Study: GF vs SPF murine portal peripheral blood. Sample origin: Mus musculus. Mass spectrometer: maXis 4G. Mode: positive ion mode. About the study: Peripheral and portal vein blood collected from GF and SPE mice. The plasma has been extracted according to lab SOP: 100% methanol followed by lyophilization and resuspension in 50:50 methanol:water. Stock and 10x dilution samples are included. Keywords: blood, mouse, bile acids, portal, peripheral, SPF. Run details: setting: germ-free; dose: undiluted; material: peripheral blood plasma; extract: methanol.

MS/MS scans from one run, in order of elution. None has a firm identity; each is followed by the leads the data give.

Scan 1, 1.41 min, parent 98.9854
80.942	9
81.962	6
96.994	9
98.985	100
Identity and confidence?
Likely inorganic or metal-containing ion. A better scan would help confirm this.

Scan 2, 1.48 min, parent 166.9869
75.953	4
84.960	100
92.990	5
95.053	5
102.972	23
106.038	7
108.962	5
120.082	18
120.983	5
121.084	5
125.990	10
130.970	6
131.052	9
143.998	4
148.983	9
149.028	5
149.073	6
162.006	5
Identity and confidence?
Likely inorganic or metal-containing ion.

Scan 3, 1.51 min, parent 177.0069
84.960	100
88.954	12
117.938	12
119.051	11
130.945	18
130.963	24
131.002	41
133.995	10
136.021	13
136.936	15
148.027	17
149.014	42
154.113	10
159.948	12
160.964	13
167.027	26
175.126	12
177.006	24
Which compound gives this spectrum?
Reads as iron adduct ion (FeC4H11NO3+).

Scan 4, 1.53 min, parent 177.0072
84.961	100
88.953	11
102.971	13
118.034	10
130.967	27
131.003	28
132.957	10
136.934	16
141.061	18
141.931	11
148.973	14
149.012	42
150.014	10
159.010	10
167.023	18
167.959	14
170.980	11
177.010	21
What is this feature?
Reads as iron adduct ion (FeC4H11NO3+).

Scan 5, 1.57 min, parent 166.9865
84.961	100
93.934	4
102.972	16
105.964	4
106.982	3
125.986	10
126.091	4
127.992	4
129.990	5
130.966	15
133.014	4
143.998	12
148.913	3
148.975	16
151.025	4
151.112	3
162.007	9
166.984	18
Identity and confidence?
Likely inorganic or metal-containing ion.

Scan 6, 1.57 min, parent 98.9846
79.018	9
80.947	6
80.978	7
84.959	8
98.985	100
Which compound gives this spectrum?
Likely inorganic or metal-containing ion.

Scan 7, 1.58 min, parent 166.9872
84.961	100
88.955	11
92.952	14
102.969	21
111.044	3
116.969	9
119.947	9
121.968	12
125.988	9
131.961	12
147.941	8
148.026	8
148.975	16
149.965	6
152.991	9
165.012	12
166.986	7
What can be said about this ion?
Likely inorganic or metal-containing ion.

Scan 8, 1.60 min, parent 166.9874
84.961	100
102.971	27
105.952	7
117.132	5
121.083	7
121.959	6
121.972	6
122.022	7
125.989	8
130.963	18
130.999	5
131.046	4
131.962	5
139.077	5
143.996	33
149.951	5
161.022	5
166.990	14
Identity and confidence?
Likely inorganic or metal-containing ion.

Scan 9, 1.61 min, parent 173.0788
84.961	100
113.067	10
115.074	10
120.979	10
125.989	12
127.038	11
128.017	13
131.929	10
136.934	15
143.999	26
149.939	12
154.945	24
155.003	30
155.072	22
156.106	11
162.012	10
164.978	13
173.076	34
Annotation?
Likely inorganic or metal-containing ion. A better scan would help confirm this.

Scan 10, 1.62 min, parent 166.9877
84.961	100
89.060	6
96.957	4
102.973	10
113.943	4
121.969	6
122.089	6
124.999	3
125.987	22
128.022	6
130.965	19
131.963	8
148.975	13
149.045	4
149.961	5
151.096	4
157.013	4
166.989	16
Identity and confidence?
Likely inorganic or metal-containing ion.

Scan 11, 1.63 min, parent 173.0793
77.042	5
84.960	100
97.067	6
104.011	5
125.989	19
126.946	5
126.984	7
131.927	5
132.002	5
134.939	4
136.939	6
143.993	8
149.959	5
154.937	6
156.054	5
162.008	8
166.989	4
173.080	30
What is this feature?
Likely inorganic or metal-containing ion. A better scan would help confirm this.

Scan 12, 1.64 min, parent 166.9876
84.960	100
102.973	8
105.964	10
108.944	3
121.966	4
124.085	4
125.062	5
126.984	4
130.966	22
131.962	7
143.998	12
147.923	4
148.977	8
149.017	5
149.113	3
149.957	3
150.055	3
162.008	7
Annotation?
Likely inorganic or metal-containing ion.

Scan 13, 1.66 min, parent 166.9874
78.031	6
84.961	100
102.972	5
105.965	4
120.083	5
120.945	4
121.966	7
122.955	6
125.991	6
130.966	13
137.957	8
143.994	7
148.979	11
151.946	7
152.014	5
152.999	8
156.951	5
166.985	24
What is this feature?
Likely inorganic or metal-containing ion.

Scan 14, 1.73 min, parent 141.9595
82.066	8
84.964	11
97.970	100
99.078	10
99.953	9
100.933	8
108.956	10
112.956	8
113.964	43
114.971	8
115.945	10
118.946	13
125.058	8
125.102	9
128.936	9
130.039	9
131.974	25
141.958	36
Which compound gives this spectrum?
Likely inorganic or metal-containing ion.

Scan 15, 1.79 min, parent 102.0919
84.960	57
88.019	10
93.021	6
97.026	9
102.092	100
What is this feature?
Ion formula probably C5H12NO+. A better scan would help confirm this.
